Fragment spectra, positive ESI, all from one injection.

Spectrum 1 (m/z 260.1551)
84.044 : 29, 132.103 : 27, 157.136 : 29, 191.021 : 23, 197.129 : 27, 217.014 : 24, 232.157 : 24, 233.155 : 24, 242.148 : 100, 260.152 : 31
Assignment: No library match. No formula scored well. Observed at 1.3 min.

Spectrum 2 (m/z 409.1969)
116.069 : 17, 120.082 : 19, 132.082 : 11, 212.106 : 18 "C14H14NO+", 248.127 : 62 "C14H18NO3+", 263.139 : 15 "C14H19N2O3+", 355.164 : 54 "C20H23N2O4+ (3 H2O lost)", 356.168 : 14, 373.177 : 100 "C20H25N2O5+ (2 H2O lost)", 391.188 : 44 "C20H27N2O6+ (H2O lost)"
Assignment: Likely formula C20H28N2O7 ([M+H]+, ion C20H29N2O7+). Likely class: Carboxylic acids and derivatives. Confidence 0.86. Observed at 2.8 min.

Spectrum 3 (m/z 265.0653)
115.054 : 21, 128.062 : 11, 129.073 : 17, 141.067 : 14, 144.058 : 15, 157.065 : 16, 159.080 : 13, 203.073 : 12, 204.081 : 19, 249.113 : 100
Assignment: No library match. No formula scored well. Low-mass fragments fit 115.054 C9H7+. Observed at 2.8 min.

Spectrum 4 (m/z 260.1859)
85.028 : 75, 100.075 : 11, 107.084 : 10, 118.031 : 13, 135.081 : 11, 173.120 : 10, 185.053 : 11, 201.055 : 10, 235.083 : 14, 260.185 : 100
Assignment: Best ion formula, uncertain: C13H26NO4+. Observed at 2.9 min.

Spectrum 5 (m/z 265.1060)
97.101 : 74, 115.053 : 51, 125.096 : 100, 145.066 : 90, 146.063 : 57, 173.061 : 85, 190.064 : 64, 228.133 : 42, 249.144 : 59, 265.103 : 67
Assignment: Ion formula C14H17O5+; adduct and structure open. This scan alone may not settle the call. Observed at 2.9 min.

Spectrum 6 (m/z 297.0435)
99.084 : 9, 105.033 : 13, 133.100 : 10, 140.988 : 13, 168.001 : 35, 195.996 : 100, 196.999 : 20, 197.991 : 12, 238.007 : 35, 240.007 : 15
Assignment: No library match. No formula scored well. Mass differences fit C5H7NO3 to 168.001. Observed at 3.0 min.

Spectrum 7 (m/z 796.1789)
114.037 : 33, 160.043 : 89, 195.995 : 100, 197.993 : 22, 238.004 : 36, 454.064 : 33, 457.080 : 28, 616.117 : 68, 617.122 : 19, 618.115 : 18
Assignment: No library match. No formula scored well. Mass differences fit C6H12O6 to 616.117. Observed at 3.1 min.

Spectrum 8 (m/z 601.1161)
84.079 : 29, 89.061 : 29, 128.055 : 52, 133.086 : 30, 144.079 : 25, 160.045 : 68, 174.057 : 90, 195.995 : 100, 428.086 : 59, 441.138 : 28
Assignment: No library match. No formula scored well. Low-mass fragments fit 133.086 C6H13O3+. Often a marker: 133.086 (polyethylene glycol unit); isomers are possible. Observed at 3.1 min.

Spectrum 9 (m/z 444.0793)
128.053 : 58 "C6H10NS+", 174.058 : 100 "C7H12NO2S+", 183.997 : 18, 195.995 : 29, 211.992 : 40, 233.079 : 25 "C14H14FS+", 271.028 : 13, 312.053 : 16 "C16H11ClN3O2+", 398.074 : 12 "C17H18ClFN3O3S+ (CH2O2 lost)", 444.079 : 54 "precursor"
Assignment: Likely formula C18H19ClFN3O5S ([M+H]+, ion C18H20ClFN3O5S+). Confidence 0.84. Observed at 3.2 min.
Chance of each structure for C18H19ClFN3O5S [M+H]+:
CC1(C)SC(CNC(=O)c2c(-c3c(F)cccc3Cl)noc2CO)NC1C(=O)O (in silico) 0.11
something else 0.89

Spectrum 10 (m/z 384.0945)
109.099 : 16, 130.069 : 34 "C6H12NS+", 168.000 : 22 "C3H7ClN3OS+", 195.996 : 100, 197.000 : 15, 238.005 : 17, 247.084 : 14, 296.061 : 58 "C13H15ClN3OS+ (C4H5FO lost)", 298.060 : 20 "C15H16ClFOS+•", 384.095 : 27 "precursor"
Assignment: Likely formula C17H19ClFN3O2S ([M+H]+, ion C17H20ClFN3O2S+). Confidence 0.79. Observed at 3.2 min.
Chance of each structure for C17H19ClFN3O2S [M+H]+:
Cc1onc(-c2c(F)cccc2Cl)c1C(=O)NCC1NCC(C)(C)S1 (in silico) 0.15
CC(C)N(C)C(=O)C1CSCN1C(=O)c1cc2c(Cl)cc(F)cc2[nH]1 0.11
something else 0.74

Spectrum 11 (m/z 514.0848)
114.037 : 15 "C5H8NS+", 128.052 : 19 "C6H10NS+", 158.082 : 20 "C7H12NO3+", 160.042 : 100 "C6H10NO2S+", 174.060 : 43, 195.996 : 58, 197.994 : 22, 238.005 : 18, 428.083 : 34, 454.066 : 20
Assignment: Best ion formula, uncertain: C21H22ClFN3O7S+. Confidence 0.58. Observed at 3.4 min.

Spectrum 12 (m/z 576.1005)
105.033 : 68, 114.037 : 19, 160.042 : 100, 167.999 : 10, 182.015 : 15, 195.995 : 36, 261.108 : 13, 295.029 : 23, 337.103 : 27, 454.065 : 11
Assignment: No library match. No formula scored well. Observed at 3.8 min.

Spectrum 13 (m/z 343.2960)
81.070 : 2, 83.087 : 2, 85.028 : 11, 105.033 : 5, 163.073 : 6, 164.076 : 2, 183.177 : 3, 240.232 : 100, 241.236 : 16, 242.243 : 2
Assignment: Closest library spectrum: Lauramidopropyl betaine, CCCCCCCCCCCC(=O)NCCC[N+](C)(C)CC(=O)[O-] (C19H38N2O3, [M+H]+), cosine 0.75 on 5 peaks; too weak to name it. Ranked ion formulas (unconfirmed): C19H39N2O3+ (42% of fragment height). Low-mass fragments fit 85.028 C4H5O2+. Observed at 3.9 min.

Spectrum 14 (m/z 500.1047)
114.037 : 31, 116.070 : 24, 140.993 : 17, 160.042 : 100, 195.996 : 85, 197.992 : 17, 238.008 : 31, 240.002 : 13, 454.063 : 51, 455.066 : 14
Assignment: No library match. No formula scored well. Mass differences fit C2H6O to 454.063. Low-mass fragments fit 116.070 C5H10NO2+. Observed at 4.1 min.

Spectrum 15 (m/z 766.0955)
128.053 : 33 "C6H10NS+", 160.043 : 100, 174.059 : 38, 195.995 : 99, 197.000 : 14, 197.993 : 40, 238.005 : 31, 239.012 : 14, 295.024 : 17, 428.085 : 38
Assignment: Best ion formula, uncertain: C32H28Cl2F2N5O9S+. Likely class: Carboxylic acids and derivatives. Confidence 0.61. Observed at 4.3 min.
Chance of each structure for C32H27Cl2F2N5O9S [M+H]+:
Cc1onc(-c2c(F)cccc2Cl)c1C(=O)NCC(=O)N1C(C(NC(=O)c2c(-c3c(F)cccc3Cl)noc2C)C(=O)O)SC(C)(C)C1C(=O)O 0.38
Cc1onc(-c2c(F)cccc2Cl)c1C(=O)NCC(=O)SC(C)(C)C(NC=C(NC(=O)c1c(-c2c(F)cccc2Cl)noc1C)C(=O)O)C(=O)O 0.05
something else 0.57

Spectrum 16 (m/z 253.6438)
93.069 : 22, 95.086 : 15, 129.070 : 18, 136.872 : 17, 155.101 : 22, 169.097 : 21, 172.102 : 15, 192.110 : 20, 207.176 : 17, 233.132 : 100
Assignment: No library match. No formula scored well. Observed at 4.3 min.

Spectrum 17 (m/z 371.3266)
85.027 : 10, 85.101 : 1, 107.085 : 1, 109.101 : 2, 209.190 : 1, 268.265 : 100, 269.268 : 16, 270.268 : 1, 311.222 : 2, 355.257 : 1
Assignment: Best ion formula, uncertain: C21H43N2O3+. This spectrum alone may not be enough to confirm it. Observed at 4.5 min.

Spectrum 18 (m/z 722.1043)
128.054 : 21 "C6H10NS+", 168.000 : 20, 174.058 : 75, 195.995 : 80, 196.997 : 22, 197.991 : 46, 238.006 : 43, 428.087 : 100, 429.083 : 20, 430.078 : 27
Assignment: Best ion formula, uncertain: C31H28Cl2F2N5O7S+. Confidence 0.61. Observed at 4.7 min.
Chance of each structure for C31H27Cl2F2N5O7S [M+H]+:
Cc1onc(-c2c(F)cccc2Cl)c1C(=O)NCC(=O)N1C(CNC(=O)c2c(-c3c(F)cccc3Cl)noc2C)SC(C)(C)C1C(=O)O (in silico) 0.21
something else 0.79

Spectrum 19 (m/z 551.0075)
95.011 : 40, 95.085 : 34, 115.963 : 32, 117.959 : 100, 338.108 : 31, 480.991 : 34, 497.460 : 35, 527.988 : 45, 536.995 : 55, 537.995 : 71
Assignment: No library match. No formula scored well. Low-mass fragments fit 95.085 C7H11+. Observed at 8.4 min.

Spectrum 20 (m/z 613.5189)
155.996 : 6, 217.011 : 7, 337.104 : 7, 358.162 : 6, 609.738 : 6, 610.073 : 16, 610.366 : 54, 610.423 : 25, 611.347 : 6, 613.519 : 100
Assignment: Best ion formula, uncertain: C40H69O4+. Observed at 9.3 min.

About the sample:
Organism: Homo sapiens
Acquired on: maXis
Preparation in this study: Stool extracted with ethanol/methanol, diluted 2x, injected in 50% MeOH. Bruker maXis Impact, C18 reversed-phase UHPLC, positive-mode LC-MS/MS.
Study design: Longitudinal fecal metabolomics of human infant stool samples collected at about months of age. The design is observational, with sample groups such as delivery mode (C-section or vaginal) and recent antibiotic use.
Extract: 90% EtOH
Clinical group: vaginal birth
Material: stool
Treatment: antibiotic use within <1 week
Project: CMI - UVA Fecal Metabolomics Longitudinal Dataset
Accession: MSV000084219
